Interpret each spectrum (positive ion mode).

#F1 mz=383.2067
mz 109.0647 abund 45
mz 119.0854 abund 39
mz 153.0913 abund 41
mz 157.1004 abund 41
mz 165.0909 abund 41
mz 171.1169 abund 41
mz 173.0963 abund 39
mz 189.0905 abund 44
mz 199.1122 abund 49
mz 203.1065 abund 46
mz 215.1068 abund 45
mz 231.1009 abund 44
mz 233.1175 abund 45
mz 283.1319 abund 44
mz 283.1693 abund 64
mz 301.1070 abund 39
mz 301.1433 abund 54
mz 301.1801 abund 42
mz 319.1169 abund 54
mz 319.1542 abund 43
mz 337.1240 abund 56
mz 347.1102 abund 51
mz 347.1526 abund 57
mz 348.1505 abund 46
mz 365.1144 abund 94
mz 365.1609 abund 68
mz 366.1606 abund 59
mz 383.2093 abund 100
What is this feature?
Best ion formula, uncertain: C20H31O7+. tR 4.2 min.

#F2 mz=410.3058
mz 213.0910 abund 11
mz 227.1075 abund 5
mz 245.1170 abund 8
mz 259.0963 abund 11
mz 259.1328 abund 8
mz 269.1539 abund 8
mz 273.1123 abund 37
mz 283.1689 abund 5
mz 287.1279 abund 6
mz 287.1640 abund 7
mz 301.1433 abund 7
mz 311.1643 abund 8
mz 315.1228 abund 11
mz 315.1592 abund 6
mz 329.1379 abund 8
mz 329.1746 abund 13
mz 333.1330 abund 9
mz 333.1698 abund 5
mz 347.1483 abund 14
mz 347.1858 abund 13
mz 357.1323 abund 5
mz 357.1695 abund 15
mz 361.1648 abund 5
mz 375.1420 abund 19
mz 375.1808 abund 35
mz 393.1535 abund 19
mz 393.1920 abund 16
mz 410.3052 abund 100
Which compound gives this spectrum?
Best ion formula, uncertain: C27H40NO2+. Much of the strong signal is not assigned to this ion. tR 6.7 min.

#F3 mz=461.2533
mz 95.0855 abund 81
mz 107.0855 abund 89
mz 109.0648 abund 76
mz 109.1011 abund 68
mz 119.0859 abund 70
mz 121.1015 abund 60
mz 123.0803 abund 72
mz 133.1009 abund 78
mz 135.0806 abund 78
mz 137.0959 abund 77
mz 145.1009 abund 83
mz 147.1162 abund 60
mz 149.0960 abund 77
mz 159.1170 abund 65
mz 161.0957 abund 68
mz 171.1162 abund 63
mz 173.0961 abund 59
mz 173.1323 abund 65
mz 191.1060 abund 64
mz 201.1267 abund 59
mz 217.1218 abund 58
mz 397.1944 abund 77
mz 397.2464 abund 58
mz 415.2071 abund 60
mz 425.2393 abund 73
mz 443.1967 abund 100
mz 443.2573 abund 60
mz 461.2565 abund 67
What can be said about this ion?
Ion formula C26H37O7+; adduct and structure open. Estimated probability 1.00. tR 8.1 min.
Assigned peaks: 461.2565 = precursor | 217.1218 = C14H17O2+ | 201.1267 = C14H17O+ | 191.1060 = C12H15O2+ | 173.1323 = C13H17+ | 173.0961 = C12H13O+ | 171.1162 = C13H15+ | 161.0957 = C11H13O+ | 159.1170 = C12H15+ | 149.0960 = C10H13O+ | 147.1162 = C11H15+ | 145.1009 = C11H13+ | 137.0959 = C9H13O+ | 135.0806 = C9H11O+ | 133.1009 = C10H13+ | 123.0803 = C8H11O+ | 121.1015 = C9H13+ | 119.0859 = C9H11+ | 109.1011 = C8H13+ | 109.0648 = C7H9O+ | 107.0855 = C8H11+ | 95.0855 = C7H11+

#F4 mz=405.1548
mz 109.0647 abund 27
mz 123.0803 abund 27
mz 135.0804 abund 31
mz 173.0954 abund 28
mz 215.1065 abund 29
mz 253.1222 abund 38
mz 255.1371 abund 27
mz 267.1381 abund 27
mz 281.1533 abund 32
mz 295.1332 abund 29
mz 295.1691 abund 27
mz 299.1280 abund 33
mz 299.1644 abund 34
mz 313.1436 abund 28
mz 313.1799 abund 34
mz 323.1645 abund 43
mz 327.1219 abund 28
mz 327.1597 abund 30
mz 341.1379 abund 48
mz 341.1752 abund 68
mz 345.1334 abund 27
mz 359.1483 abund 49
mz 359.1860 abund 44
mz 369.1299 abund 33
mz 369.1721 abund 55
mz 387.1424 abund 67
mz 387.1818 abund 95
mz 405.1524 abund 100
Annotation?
Best ion formula, uncertain: C21H25O8+. May be an in-source fragment. Estimated probability 0.61. tR 6.0 min.
Assigned peaks: 405.1524 = precursor | 359.1483 = C20H23O6+ (loss of CH2O2) | 345.1334 = C19H21O6+ (loss of C2H4O2) | 341.1379 = C20H21O5+ (loss of CH2O2 + H2O) | 327.1597 = C20H23O4+ (loss of CH2O4) | 327.1219 = C19H19O5+ (loss of C2H6O3) | 313.1436 = C19H21O4+ (loss of C2H4O4) | 299.1644 = C19H23O3+ (loss of C2H2O5) | 299.1280 = C18H19O4+ (loss of C3H6O4) | 295.1332 = C19H19O3+ (loss of C2H6O5) | 281.1533 = C19H21O2+ (loss of C2H4O6) | 267.1381 = C18H19O2+ (loss of C3H6O6) | 255.1371 = C17H19O2+ (loss of C4H6O6) | 253.1222 = C17H17O2+ (loss of C4H8O6) | 215.1065 = C14H15O2+ (loss of C7H10O6) | 173.0954 = C12H13O+ | 135.0804 = C9H11O+ | 123.0803 = C8H11O+ | 109.0647 = C7H9O+

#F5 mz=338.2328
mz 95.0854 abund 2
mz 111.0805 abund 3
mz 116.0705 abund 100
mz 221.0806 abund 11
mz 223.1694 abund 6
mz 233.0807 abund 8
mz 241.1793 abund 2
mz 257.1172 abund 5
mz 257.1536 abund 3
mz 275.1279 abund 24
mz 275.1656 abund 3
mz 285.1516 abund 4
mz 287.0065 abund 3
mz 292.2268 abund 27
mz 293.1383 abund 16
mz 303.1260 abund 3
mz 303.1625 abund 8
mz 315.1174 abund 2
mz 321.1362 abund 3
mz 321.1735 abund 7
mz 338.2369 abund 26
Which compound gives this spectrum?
Best ion formula, uncertain: C19H32NO4+. The call may need more than this one scan. Estimated probability 0.71. tR 6.8 min.
Assigned peaks: 292.2268 = C18H30NO2+ (loss of CH2O2) | 223.1694 = C14H23O2+ (loss of C5H9NO2)

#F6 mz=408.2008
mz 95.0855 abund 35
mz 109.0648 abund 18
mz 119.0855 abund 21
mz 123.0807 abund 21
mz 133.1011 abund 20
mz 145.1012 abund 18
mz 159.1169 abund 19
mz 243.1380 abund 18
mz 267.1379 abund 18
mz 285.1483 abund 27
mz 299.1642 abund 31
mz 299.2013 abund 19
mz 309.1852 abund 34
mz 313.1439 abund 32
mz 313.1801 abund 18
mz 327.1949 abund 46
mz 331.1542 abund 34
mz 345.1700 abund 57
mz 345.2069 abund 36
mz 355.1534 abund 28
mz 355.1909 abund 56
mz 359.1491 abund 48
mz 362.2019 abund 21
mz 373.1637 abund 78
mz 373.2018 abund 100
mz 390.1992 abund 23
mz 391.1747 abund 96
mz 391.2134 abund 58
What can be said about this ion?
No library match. Formula: undetermined. Precursor loses NH3 to 391.1747, H2O + NH3 to 373.1637. Fragments with one fitting formula: 159.1169 C12H15+, 145.1012 C11H13+, 133.1011 C10H13+, 123.0807 C8H11O+, 119.0855 C9H11+, 109.0648 C7H9O+, 95.0855 C7H11+. tR 7.8 min.

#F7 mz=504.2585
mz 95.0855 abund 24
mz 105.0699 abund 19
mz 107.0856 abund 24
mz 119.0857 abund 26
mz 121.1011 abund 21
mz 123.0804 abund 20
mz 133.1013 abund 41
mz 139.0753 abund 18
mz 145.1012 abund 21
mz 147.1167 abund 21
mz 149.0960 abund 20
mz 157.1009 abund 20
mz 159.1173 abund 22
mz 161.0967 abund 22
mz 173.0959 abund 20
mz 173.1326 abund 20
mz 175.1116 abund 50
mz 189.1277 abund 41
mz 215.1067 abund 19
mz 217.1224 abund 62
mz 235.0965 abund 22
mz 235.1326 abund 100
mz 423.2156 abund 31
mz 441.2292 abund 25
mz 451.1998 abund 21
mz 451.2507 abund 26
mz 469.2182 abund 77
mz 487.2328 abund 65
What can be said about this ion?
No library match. Formula: undetermined. Precursor loses NH3 to 487.2328. Fragments with one fitting formula: 173.1326 C13H17+, 157.1009 C12H13+, 149.0960 C10H13O+, 147.1167 C11H15+, 145.1012 C11H13+, 139.0753 C8H11O2+, 133.1013 C10H13+, 123.0804 C8H11O+, 121.1011 C9H13+, 119.0857 C9H11+, 107.0856 C8H11+, 105.0699 C8H9+, 95.0855 C7H11+. tR 8.2 min.

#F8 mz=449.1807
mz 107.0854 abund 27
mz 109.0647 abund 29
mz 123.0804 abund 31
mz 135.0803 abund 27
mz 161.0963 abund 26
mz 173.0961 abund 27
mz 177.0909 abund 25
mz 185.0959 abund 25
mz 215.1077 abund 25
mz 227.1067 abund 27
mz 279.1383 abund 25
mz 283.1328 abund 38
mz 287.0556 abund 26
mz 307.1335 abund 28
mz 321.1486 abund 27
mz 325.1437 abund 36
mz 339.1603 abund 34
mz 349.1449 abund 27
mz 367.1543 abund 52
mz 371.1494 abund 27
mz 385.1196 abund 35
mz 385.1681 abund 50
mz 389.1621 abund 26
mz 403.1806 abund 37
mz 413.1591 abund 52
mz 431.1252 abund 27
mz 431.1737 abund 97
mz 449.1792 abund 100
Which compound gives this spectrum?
C23H29O9+; most likely C23H28O9 as [M+H]+. No structure assigned. Estimated probability 0.86. tR 5.2 min.
Assigned peaks: 449.1792 = precursor | 413.1591 = C23H25O7+ (loss of 2 H2O) | 371.1494 = C21H23O6+ (loss of C2H6O3) | 367.1543 = C22H23O5+ (loss of CH6O4) | 325.1437 = C20H21O4+ (loss of C3H8O5) | 321.1486 = C21H21O3+ (loss of C2H8O6) | 307.1335 = C20H19O3+ (loss of C3H10O6) | 287.0556 = C15H11O6+ (loss of C8H18O3) | 283.1328 = C18H19O3+ (loss of C5H10O6) | 279.1383 = C19H19O2+ (loss of C4H10O7) | 227.1067 = C15H15O2+ | 185.0959 = C13H13O+ | 177.0909 = C11H13O2+ | 173.0961 = C12H13O+ | 161.0963 = C11H13O+ | 135.0803 = C9H11O+ | 123.0804 = C8H11O+ | 109.0647 = C7H9O+ | 107.0854 = C8H11+

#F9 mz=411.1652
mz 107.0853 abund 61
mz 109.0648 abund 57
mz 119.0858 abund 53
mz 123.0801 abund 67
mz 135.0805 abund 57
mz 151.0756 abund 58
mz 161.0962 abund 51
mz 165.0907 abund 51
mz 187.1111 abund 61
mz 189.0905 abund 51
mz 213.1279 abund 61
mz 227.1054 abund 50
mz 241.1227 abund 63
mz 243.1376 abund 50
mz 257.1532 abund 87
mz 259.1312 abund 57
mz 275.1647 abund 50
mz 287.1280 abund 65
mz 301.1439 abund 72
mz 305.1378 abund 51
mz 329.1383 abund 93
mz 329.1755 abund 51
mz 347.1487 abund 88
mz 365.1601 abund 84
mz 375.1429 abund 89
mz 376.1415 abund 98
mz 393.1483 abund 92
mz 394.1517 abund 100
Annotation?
Ion formula C20H27O9+; adduct and structure open. Estimated probability 0.99. tR 5.3 min.
Assigned peaks: 375.1429 = C20H23O7+ (loss of 2 H2O) | 365.1601 = C19H25O7+ (loss of CH2O2) | 347.1487 = C19H23O6+ (loss of CH2O2 + H2O) | 329.1383 = C19H21O5+ (loss of CH6O4) | 305.1378 = C17H21O5+ (loss of C3H6O4) | 301.1439 = C18H21O4+ (loss of C2H6O5) | 287.1280 = C17H19O4+ (loss of C3H8O5) | 275.1647 = C17H23O3+ (loss of C3H4O6) | 257.1532 = C17H21O2+ (loss of C3H6O7) | 243.1376 = C16H19O2+ (loss of C4H8O7) | 241.1227 = C16H17O2+ (loss of C4H10O7) | 213.1279 = C15H17O+ (loss of C5H10O8) | 189.0905 = C12H13O2+ | 187.1111 = C13H15O+ | 165.0907 = C10H13O2+ | 161.0962 = C11H13O+ | 151.0756 = C9H11O2+ | 135.0805 = C9H11O+ | 123.0801 = C8H11O+ | 119.0858 = C9H11+ | 109.0648 = C7H9O+ | 107.0853 = C8H11+

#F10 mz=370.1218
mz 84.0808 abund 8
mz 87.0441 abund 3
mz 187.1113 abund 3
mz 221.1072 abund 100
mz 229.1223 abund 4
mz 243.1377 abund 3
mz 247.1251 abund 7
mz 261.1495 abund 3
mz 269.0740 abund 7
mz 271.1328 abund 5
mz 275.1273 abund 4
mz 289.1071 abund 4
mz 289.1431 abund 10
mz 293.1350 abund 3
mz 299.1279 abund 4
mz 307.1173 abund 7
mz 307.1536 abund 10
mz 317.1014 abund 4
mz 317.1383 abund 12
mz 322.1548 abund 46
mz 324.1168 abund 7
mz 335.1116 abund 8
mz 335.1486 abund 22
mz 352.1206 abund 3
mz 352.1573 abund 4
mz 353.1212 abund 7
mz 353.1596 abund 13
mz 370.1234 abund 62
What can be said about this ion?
Best ion formula, uncertain: C19H20N3O3S+. Estimated probability 0.84. tR 5.1 min.
Assigned peaks: 370.1234 = precursor | 324.1168 = C18H18N3OS+ (loss of CH2O2) | 322.1548 = C19H20N3O2+ (loss of OS) | 271.1328 = C17H19O3+ (loss of C2HN3S) | 269.0740 = C15H13N2OS+ (loss of C4H7NO2) | 221.1072 = C15H13N2+ (loss of C4H7NO3S) | 84.0808 = C5H10N+

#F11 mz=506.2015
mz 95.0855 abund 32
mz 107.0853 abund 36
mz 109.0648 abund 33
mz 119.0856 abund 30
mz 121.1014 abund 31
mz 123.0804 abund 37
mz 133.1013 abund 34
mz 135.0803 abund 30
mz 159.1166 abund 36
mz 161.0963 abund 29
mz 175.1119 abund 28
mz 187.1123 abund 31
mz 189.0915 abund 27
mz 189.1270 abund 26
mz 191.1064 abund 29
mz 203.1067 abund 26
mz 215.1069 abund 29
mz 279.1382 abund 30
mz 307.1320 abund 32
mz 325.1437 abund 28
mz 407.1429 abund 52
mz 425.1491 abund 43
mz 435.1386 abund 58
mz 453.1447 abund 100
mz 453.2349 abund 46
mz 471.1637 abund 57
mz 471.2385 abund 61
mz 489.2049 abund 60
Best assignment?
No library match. Formula: undetermined. Precursor loses H2O + NH3 to 471.1637. Fragments with one fitting formula: 159.1166 C12H15+, 135.0803 C9H11O+, 133.1013 C10H13+, 123.0804 C8H11O+, 121.1014 C9H13+, 119.0856 C9H11+, 109.0648 C7H9O+, 107.0853 C8H11+, 95.0855 C7H11+. tR 7.5 min.

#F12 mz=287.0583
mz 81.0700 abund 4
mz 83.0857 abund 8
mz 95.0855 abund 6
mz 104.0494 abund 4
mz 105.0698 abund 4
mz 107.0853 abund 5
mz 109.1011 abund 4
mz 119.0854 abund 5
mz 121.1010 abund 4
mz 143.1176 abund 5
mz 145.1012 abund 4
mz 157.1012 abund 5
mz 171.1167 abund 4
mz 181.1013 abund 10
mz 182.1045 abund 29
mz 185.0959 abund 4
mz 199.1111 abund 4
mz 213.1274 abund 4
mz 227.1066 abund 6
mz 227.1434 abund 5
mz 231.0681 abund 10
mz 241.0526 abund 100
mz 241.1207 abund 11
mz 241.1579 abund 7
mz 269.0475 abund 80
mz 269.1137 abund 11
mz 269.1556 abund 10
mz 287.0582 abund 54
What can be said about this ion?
Best ion formula, uncertain: C15H12ClN2O2+. The call may need more than this one scan. Estimated probability 0.76. tR 7.4 min.
Assigned peaks: 287.0582 = precursor | 269.0475 = C15H10ClN2O+ (loss of H2O) | 241.0526 = C14H10ClN2+ (loss of CH2O2) | 231.0681 = C13H12ClN2+ (loss of C2O2) | 104.0494 = C7H6N+ (loss of C8H6ClNO2)

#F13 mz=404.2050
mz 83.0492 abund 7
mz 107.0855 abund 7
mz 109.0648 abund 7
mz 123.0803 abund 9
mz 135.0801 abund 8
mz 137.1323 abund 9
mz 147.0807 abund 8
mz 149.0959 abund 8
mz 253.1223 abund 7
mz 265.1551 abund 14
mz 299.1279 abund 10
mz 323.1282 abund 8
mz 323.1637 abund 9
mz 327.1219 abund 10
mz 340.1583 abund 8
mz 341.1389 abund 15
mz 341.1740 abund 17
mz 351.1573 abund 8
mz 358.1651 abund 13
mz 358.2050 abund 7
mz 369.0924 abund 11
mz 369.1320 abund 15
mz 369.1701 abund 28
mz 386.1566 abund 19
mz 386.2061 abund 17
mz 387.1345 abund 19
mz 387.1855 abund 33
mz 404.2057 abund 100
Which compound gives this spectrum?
Ion formula C20H31NNaO6+; adduct and structure open. This ion alone may not settle the call. tR 6.6 min.

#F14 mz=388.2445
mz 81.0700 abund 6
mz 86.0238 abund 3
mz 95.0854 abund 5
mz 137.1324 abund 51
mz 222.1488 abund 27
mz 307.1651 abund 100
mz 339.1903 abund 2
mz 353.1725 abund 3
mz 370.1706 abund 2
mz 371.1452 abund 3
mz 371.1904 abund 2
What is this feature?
Best ion formula, uncertain: C18H34N3O6+. Likely class: Carboxylic acids and derivatives. Estimated probability 0.58. tR 7.7 min.
Assigned peaks: 307.1651 = C16H23N2O4+ (loss of C2H11NO2) | 222.1488 = C13H20NO2+ (loss of C5H14N2O4) | 137.1324 = C10H17+ | 95.0854 = C7H11+ | 81.0700 = C6H9+

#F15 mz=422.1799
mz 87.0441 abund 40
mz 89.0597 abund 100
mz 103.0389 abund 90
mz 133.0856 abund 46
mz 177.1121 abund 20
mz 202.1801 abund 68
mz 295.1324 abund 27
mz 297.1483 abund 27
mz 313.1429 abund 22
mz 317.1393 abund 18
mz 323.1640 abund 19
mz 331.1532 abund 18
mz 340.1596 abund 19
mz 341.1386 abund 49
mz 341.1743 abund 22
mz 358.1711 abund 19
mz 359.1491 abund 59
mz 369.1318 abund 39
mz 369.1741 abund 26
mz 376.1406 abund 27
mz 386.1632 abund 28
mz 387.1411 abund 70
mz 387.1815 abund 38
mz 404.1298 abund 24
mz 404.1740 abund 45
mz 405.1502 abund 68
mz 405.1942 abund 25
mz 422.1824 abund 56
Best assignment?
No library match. Formula: undetermined. Fragments with one fitting formula: 133.0856 C6H13O3+, 103.0389 C4H7O3+, 89.0597 C4H9O2+, 87.0441 C4H7O2+. tR 5.3 min.

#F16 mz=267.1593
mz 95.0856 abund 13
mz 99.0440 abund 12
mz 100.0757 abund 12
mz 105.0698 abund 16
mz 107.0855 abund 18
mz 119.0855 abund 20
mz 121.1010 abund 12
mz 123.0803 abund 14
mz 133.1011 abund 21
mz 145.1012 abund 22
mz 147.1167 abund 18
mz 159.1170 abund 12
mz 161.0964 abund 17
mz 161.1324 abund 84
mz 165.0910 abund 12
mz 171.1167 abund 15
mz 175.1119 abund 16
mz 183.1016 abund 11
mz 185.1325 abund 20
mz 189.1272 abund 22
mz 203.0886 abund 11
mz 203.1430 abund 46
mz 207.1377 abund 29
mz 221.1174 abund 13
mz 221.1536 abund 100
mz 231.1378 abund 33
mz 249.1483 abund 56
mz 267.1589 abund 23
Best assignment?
C15H23O4+; most likely C15H22O4 as [M+H]+. No structure assigned. Estimated probability 0.80. tR 6.8 min.
Assigned peaks: 267.1589 = precursor | 249.1483 = C15H21O3+ (loss of H2O) | 231.1378 = C15H19O2+ (loss of 2 H2O) | 221.1536 = C14H21O2+ (loss of CH2O2) | 221.1174 = C13H17O3+ (loss of C2H6O) | 207.1377 = C13H19O2+ (loss of C2H4O2) | 203.1430 = C14H19O+ (loss of CH2O2 + H2O) | 189.1272 = C13H17O+ (loss of C2H6O3) | 185.1325 = C14H17+ (loss of CH6O4) | 183.1016 = C10H15O3+ (loss of C5H8O) | 175.1119 = C12H15O+ (loss of C3H8O3) | 171.1167 = C13H15+ (loss of C2H8O4) | 165.0910 = C10H13O2+ (loss of C5H10O2) | 161.1324 = C12H17+ (loss of C3H6O4) | 161.0964 = C11H13O+ (loss of C4H10O3) | 159.1170 = C12H15+ (loss of C3H8O4) | 147.1167 = C11H15+ (loss of C4H8O4) | 145.1012 = C11H13+ (loss of C4H10O4) | 133.1011 = C10H13+ (loss of C5H10O4) | 123.0803 = C8H11O+ (loss of C7H12O3) | 121.1010 = C9H13+ (loss of C6H10O4) | 119.0855 = C9H11+ (loss of C6H12O4) | 107.0855 = C8H11+ (loss of C7H12O4) | 105.0698 = C8H9+ (loss of C7H14O4) | 99.0440 = C5H7O2+ (loss of C10H16O2) | 95.0856 = C7H11+ (loss of C8H12O4)

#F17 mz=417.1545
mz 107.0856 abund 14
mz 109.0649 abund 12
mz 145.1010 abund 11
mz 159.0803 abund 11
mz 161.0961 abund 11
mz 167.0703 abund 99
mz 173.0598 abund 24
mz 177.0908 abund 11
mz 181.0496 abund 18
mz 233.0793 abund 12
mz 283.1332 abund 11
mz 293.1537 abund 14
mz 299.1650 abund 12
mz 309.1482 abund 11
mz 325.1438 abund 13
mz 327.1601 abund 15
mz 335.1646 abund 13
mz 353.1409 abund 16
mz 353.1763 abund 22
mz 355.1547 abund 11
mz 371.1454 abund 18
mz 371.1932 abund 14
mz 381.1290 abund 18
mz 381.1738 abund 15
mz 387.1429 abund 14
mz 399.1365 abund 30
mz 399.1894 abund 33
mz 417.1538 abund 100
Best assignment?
C22H25O8+; most likely C22H24O8 as [M+H]+. No structure assigned. Estimated probability 0.77. tR 5.7 min.
Assigned peaks: 417.1538 = precursor | 387.1429 = C21H23O7+ (loss of CH2O) | 355.1547 = C21H23O5+ (loss of CH2O3) | 325.1438 = C20H21O4+ (loss of C2H4O4) | 309.1482 = C20H21O3+ (loss of C2H4O5) | 299.1650 = C19H23O3+ (loss of C3H2O5) | 293.1537 = C20H21O2+ (loss of C2H4O6) | 283.1332 = C18H19O3+ (loss of C4H6O5) | 181.0496 = C9H9O4+ | 177.0908 = C11H13O2+ | 173.0598 = C11H9O2+ | 167.0703 = C9H11O3+ | 161.0961 = C11H13O+ | 159.0803 = C11H11O+ | 145.1010 = C11H13+ | 109.0649 = C7H9O+ | 107.0856 = C8H11+

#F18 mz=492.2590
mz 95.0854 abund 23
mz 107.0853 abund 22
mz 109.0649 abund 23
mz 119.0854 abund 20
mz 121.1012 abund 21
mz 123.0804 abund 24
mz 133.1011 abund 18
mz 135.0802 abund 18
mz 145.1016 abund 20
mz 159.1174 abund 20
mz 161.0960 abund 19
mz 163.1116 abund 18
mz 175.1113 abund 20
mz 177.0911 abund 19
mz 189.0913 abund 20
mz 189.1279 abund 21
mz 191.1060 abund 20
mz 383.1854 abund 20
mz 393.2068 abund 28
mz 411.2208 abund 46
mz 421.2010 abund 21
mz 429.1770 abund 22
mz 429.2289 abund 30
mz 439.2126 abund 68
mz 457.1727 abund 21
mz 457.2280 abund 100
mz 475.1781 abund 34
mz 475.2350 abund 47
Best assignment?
C26H38NO8+; most likely C26H34O8 as [M+NH4]+. No structure assigned. Estimated probability 0.91. tR 7.5 min.
Assigned peaks: 439.2126 = C26H31O6+ (loss of 2 H2O + NH3) | 421.2010 = C26H29O5+ (loss of H9NO3) | 393.2068 = C25H29O4+ (loss of CH9NO4) | 383.1854 = C23H27O5+ (loss of C3H11NO3) | 191.1060 = C12H15O2+ | 189.1279 = C13H17O+ | 189.0913 = C12H13O2+ | 177.0911 = C11H13O2+ | 175.1113 = C12H15O+ | 163.1116 = C11H15O+ | 161.0960 = C11H13O+ | 159.1174 = C12H15+ | 145.1016 = C11H13+ | 135.0802 = C9H11O+ | 133.1011 = C10H13+ | 123.0804 = C8H11O+ | 121.1012 = C9H13+ | 119.0854 = C9H11+ | 109.0649 = C7H9O+ | 107.0853 = C8H11+ | 95.0854 = C7H11+

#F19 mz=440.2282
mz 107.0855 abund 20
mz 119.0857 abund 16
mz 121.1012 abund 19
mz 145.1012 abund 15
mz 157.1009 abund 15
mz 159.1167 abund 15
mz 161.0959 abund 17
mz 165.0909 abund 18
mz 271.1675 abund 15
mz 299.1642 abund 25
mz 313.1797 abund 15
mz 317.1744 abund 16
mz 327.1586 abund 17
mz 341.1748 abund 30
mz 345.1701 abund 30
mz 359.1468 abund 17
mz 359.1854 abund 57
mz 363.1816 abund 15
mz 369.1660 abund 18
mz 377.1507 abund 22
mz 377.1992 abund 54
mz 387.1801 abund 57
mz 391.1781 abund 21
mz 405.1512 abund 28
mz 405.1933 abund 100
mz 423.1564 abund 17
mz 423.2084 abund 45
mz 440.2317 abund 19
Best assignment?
C22H34NO8+; most likely C22H30O8 as [M+NH4]+. No structure assigned. Estimated probability 0.94. tR 7.2 min.
Assigned peaks: 440.2317 = precursor | 387.1801 = C22H27O6+ (loss of 2 H2O + NH3) | 359.1854 = C21H27O5+ (loss of CH7NO3) | 345.1701 = C20H25O5+ (loss of C2H9NO3) | 341.1748 = C21H25O4+ (loss of CH9NO4) | 327.1586 = C20H23O4+ (loss of C2H11NO4) | 317.1744 = C19H25O4+ (loss of C3H9NO4) | 313.1797 = C20H25O3+ (loss of C2H9NO5) | 299.1642 = C19H23O3+ (loss of C3H11NO5) | 165.0909 = C10H13O2+ | 161.0959 = C11H13O+ | 159.1167 = C12H15+ | 157.1009 = C12H13+ | 145.1012 = C11H13+ | 121.1012 = C9H13+ | 119.0857 = C9H11+ | 107.0855 = C8H11+

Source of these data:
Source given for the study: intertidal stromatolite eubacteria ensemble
MS platform: Q Exactive
Method: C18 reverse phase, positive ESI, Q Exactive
Setting: stromatolite barrage pool
Material: pool water (dissolved organic matter)
Site: S1
Study: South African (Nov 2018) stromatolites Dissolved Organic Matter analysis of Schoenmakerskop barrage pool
